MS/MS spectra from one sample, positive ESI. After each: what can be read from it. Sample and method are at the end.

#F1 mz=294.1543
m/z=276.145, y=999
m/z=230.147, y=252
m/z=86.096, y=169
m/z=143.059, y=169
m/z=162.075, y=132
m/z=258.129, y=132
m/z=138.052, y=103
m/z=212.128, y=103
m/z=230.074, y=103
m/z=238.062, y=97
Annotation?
Ion C12H24NO7+, likely [M+H]+ of C12H23NO7; structure open. This scan alone may not settle the call. (p = 0.83). Observed at 30 s.
Fragment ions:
  276.145 C12H22NO6+ loss of H2O
  212.128 C11H18NO3+ loss of CH6O4
  162.075 C6H12NO4+
  86.096 C5H12N+

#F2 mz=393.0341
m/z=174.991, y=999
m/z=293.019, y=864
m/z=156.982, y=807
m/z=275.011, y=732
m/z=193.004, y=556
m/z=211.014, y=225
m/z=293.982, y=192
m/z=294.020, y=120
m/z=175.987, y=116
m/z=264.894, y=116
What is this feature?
Formula candidates: C11H13N4O10S+ (score 0.15, explains 87%). Observed at 31 s.

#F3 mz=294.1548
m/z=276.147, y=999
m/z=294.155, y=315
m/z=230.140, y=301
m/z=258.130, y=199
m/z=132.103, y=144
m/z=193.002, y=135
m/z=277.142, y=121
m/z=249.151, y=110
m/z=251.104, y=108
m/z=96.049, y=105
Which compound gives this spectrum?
Ion C12H24NO7+, likely [M+H]+ of C12H23NO7; structure open. This scan alone may not settle the call. (p = 0.82). Observed at 31 s.
Fragment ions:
  294.155 precursor
  276.147 C12H22NO6+ loss of H2O
  230.140 C11H20NO4+ loss of CH2O2 + H2O
  132.103 C6H14NO2+

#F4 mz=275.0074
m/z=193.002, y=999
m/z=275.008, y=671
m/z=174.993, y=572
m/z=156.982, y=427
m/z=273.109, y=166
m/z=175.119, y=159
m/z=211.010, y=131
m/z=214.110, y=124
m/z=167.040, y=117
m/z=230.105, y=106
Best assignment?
Formula candidates: C7H7N4O6S+ (score 0.23, explains 74%). Observed at 32 s.

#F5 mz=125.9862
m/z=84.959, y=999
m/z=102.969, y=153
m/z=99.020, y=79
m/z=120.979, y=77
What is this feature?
Reads as calcium adduct ion (CaC3H4NO2+). (p = 0.65). Observed at 32 s.

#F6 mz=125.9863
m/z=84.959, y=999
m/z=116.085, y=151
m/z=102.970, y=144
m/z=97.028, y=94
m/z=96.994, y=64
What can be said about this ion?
Tentative composition C3H6Cl2N+. This scan alone may not settle the call. (p = 0.82). Observed at 33 s.
Fragment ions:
  84.959 CH3Cl2+ loss of C2H3N

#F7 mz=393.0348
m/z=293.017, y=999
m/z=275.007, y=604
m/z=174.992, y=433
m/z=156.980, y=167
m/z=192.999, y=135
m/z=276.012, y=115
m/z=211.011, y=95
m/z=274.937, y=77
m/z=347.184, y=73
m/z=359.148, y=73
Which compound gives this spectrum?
Reads as metal adduct ion. (p = 0.52). Observed at 34 s.

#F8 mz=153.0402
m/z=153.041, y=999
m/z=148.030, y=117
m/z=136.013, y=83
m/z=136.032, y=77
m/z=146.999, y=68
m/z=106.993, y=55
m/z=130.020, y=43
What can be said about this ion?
Ion formula C5H5N4O2+; adduct and structure open. This scan alone may not settle the call. Observed at 38 s.

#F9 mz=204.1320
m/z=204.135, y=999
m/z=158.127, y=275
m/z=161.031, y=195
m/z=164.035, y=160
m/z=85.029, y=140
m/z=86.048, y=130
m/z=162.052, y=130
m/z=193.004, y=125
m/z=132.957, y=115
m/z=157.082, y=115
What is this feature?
Tentative composition C8H18N3O3+. This scan alone may not settle the call. Observed at 39 s.

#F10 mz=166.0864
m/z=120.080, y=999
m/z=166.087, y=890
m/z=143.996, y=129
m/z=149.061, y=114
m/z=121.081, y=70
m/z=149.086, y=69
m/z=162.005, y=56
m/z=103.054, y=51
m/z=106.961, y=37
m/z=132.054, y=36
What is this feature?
[M+H]+ of C9H11NO2: Phenylalanine, NC(Cc1ccccc1)C(=O)O. This scan alone may not settle the call. (p = 0.92). Observed at 41 s.
Fragment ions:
  166.087 precursor
  120.080 C8H10N+ phenylalanine immonium
  103.054 C8H7+ loss of CH5NO2
Ranked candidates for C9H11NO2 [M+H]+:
  Phenylalanine, NC(Cc1ccccc1)C(=O)O 92%
  something else 8%

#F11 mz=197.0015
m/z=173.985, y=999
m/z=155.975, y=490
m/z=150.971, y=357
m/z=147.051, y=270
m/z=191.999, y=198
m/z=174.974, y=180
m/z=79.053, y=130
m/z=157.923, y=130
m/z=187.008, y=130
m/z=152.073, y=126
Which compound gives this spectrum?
Reads as inorganic or metal-containing ion. This scan alone may not settle the call. (p = 0.77). Observed at 42 s.

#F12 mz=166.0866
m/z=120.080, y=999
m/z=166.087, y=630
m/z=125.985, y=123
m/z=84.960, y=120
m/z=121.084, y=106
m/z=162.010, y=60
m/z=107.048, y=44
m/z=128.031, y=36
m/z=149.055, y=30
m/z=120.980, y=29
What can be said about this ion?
[M+H]+ of C9H11NO2: Phenylalanine, NC(Cc1ccccc1)C(=O)O. Class: Carboxylic acids and derivatives. This scan alone may not settle the call. (p = 0.92). Observed at 42 s.
Fragment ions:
  166.087 precursor
  120.080 C8H10N+ phenylalanine immonium
  107.048 C7H7O+ loss of C2H5NO
Ranked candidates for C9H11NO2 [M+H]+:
  Phenylalanine, NC(Cc1ccccc1)C(=O)O 92%
  something else 8%

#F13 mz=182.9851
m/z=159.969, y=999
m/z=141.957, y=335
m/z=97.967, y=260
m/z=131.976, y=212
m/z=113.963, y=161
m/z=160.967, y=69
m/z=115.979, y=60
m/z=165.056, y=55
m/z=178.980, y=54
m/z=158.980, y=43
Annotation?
Reads as inorganic or metal-containing ion. (p = 0.80). Observed at 43 s.

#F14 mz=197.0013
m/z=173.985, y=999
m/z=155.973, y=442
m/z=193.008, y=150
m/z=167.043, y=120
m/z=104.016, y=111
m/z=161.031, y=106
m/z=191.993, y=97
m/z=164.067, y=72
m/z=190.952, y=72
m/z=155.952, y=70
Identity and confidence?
Reads as inorganic or metal-containing ion. (p = 0.80). Observed at 44 s.

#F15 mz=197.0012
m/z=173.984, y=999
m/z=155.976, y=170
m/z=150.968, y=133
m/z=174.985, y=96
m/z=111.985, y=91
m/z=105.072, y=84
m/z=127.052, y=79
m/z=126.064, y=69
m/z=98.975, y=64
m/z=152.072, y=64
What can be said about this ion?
Reads as inorganic or metal-containing ion. (p = 0.80). Observed at 44 s.

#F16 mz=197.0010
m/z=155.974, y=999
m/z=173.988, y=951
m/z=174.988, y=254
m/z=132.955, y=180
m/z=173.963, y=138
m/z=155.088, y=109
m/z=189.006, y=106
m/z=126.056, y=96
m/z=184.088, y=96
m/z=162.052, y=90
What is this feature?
Reads as inorganic or metal-containing ion. (p = 0.80). Observed at 46 s.

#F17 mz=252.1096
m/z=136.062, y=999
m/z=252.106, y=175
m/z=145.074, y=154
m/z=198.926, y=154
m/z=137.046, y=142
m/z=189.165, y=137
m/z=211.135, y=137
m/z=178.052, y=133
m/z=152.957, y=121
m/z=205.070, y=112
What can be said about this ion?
[M+H]+ of C10H13N5O3; a weak lead is cordycepin, Nc1ncnc2c1ncn2C1OC(CO)CC1O or something close to it. (p = 0.55). Observed at 46 s.
Fragment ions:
  252.106 precursor
  205.070 C9H9N4O2+ loss of CH5NO
  137.046 C5H5N4O+
  136.062 C5H6N5+
Ranked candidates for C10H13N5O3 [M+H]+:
  cordycepin, Nc1ncnc2c1ncn2C1OC(CO)CC1O 39%
  something else 61%

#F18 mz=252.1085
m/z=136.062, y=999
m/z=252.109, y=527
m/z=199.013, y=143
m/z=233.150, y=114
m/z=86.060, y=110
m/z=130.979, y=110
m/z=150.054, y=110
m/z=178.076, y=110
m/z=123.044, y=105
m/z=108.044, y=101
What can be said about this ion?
Ion C10H14N5O3+, likely [M+H]+ of C10H13N5O3; structure open. This scan alone may not settle the call. (p = 0.88). Observed at 48 s.
Fragment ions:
  252.109 precursor
  150.054 C8H8NO2+
  136.062 C5H6N5+
  123.044 C7H7O2+
  108.044 C6H6NO+
  86.060 C4H8NO+
Ranked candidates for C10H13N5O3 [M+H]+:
  cordycepin, Nc1ncnc2c1ncn2C1OC(CO)CC1O 23%
  5'-deoxyadenosine, CC1OC(n2cnc3c(N)ncnc32)C(O)C1O 7%
  Oxetanocin A, Nc1ncnc2c1ncn2C1OC(CO)C1CO 4%
  something else 66%

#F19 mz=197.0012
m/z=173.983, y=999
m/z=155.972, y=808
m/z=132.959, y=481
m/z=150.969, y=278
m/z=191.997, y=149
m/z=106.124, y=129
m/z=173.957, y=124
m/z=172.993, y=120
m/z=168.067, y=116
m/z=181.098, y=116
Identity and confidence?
Reads as inorganic or metal-containing ion. (p = 0.80). Observed at 48 s.

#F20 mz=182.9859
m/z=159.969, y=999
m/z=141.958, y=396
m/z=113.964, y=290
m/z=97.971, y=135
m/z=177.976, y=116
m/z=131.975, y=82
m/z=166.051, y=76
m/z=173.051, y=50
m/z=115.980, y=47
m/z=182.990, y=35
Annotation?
Reads as inorganic or metal-containing ion. (p = 0.80). Observed at 49 s.

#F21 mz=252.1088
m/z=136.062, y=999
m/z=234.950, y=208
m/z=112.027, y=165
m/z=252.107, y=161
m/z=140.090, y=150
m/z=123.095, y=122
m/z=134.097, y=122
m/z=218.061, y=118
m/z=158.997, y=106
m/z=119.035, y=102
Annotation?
Ion C10H14N5O3+, likely [M+H]+ of C10H13N5O3; structure open. (p = 0.90). Observed at 49 s.
Fragment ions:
  252.107 precursor
  136.062 C5H6N5+
  119.035 C5H3N4+
Ranked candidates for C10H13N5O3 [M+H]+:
  cordycepin, Nc1ncnc2c1ncn2C1OC(CO)CC1O 18%
  Oxetanocin A, Nc1ncnc2c1ncn2C1OC(CO)C1CO 4%
  5'-deoxyadenosine, CC1OC(n2cnc3c(N)ncnc32)C(O)C1O 3%
  something else 75%

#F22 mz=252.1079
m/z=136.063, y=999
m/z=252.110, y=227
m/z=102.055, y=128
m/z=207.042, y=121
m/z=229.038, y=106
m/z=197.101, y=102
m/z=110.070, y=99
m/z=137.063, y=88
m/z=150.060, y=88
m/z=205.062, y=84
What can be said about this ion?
Ion C10H14N5O3+, likely [M+H]+ of C10H13N5O3; structure open. This scan alone may not settle the call. (p = 0.86). Observed at 50 s.
Fragment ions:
  252.110 precursor
  197.101 C8H13N4O2+ loss of C2HNO
  110.070 C5H8N3+
  102.055 C4H8NO2+
Ranked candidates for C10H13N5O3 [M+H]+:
  cordycepin, Nc1ncnc2c1ncn2C1OC(CO)CC1O 9%
  Oxetanocin A, Nc1ncnc2c1ncn2C1OC(CO)C1CO 4%
  5'-deoxyadenosine, CC1OC(n2cnc3c(N)ncnc32)C(O)C1O 3%
  something else 84%

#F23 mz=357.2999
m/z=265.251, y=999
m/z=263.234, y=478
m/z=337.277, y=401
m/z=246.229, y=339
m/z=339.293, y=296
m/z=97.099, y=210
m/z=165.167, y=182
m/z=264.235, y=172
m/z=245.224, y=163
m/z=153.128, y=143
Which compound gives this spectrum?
Tentatively the lipid MG 18:1 (C21H40O4, [M+H]+). Observed at 54 s.

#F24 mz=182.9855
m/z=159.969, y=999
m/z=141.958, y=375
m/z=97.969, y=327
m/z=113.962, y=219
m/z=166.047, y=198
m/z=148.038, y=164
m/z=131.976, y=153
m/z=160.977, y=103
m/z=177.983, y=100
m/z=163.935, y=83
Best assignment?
Reads as inorganic or metal-containing ion. (p = 0.80). Observed at 55 s.

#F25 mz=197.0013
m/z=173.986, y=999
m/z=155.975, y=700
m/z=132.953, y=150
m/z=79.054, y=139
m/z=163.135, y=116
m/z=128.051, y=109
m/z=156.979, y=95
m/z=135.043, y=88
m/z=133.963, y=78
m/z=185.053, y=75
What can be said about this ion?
Reads as inorganic or metal-containing ion. (p = 0.80). Observed at 56 s.

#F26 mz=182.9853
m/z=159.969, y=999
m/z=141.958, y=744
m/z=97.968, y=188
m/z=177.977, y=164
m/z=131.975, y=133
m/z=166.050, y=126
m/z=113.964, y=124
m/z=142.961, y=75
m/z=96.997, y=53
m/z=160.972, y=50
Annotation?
Reads as inorganic or metal-containing ion. (p = 0.80). Observed at 56 s.

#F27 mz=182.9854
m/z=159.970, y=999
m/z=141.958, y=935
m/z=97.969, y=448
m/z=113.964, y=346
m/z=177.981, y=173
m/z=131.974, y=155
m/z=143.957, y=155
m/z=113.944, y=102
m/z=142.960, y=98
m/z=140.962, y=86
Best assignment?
Reads as inorganic or metal-containing ion. (p = 0.80). Observed at 57 s.

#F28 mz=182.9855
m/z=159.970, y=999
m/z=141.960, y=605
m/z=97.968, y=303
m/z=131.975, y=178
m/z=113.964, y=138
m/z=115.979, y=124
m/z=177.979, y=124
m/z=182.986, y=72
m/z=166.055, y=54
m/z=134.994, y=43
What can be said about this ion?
Reads as inorganic or metal-containing ion. (p = 0.80). Observed at 58 s.

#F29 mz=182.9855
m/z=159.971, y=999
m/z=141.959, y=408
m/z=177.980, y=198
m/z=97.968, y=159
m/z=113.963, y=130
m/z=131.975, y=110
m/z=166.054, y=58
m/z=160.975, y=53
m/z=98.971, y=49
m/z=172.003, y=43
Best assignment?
Reads as inorganic or metal-containing ion. (p = 0.80). Observed at 60 s.

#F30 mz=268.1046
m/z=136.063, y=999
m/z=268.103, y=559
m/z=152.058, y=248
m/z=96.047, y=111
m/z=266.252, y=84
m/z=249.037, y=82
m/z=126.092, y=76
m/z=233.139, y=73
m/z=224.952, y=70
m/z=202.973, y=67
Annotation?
Ion C10H14N5O4+, likely [M+H]+ of C10H13N5O4; structure open. This scan alone may not settle the call. (p = 0.84). Observed at 60 s.
Fragment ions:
  268.103 precursor
  126.092 C7H12NO+
Ranked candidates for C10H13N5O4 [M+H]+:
  2'-Deoxyguanosine, N=c1nc(O)c2ncn(C3CC(O)C(CO)O3)c2[nH]1 9%
  Nc1nc(=O)c2ncn(C3OC(CO)CC3O)c2[nH]1 9%
  something else 82%

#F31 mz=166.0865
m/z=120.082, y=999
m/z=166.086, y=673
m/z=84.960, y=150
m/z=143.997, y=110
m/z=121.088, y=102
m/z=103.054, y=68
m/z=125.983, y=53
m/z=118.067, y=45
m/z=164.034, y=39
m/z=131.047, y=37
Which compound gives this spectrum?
[M+H]+ of C9H11NO2: Phenylalanine, NC(Cc1ccccc1)C(=O)O. This scan alone may not settle the call. (p = 0.91). Observed at 61 s.
Fragment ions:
  166.086 precursor
  120.082 C8H10N+ phenylalanine immonium
  103.054 C8H7+ loss of CH5NO2
Ranked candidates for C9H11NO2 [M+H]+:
  Phenylalanine, NC(Cc1ccccc1)C(=O)O 91%
  something else 9%

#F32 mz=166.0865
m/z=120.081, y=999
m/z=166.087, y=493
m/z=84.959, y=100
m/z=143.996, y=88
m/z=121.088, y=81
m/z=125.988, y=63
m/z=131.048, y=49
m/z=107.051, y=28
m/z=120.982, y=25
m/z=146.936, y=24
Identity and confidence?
Tentative composition C9H12NO2+. This scan alone may not settle the call. (p = 0.90). Observed at 63 s.
Fragment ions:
  166.087 precursor
  131.048 C9H7O+ loss of H2O + NH3
  120.081 C8H10N+ loss of CH2O2
Ranked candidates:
  Cinnamic acid, O=C(O)C=Cc1ccccc1 as [M+NH4]+ 24%
  Phenylalanine, NC(Cc1ccccc1)C(=O)O as [M+H]+ 6%
  something else 70%

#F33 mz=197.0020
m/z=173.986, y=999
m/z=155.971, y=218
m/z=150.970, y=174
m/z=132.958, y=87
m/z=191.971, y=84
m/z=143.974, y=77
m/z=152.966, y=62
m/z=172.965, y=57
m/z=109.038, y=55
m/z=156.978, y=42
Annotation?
Reads as inorganic or metal-containing ion. (p = 0.80). Observed at 65 s.

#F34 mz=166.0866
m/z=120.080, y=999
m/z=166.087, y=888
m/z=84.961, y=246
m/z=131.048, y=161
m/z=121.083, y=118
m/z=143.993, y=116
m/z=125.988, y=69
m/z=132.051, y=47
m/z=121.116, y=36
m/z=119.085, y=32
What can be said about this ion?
[M+H]+ of C9H11NO2, probably Phenylalanine, NC(Cc1ccccc1)C(=O)O. This scan alone may not settle the call. (p = 0.72). Observed at 66 s.
Fragment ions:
  166.087 precursor
  131.048 C9H7O+ loss of H2O + NH3
  120.080 C8H10N+ phenylalanine immonium
Ranked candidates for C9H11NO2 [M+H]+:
  Phenylalanine, NC(Cc1ccccc1)C(=O)O 72%
  something else 28%

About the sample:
Source: Mus musculus
Instrument: maXis
Preparation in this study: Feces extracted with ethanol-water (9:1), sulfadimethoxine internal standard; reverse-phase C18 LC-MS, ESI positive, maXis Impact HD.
Extract: ethanol-water (9:1)
Strain: C57Bl/6
Antibiotics: none
Method: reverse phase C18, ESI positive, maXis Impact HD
Health: NASH, HCC
Time: 6 months
Material: feces
Treatment: normal chow diet
Data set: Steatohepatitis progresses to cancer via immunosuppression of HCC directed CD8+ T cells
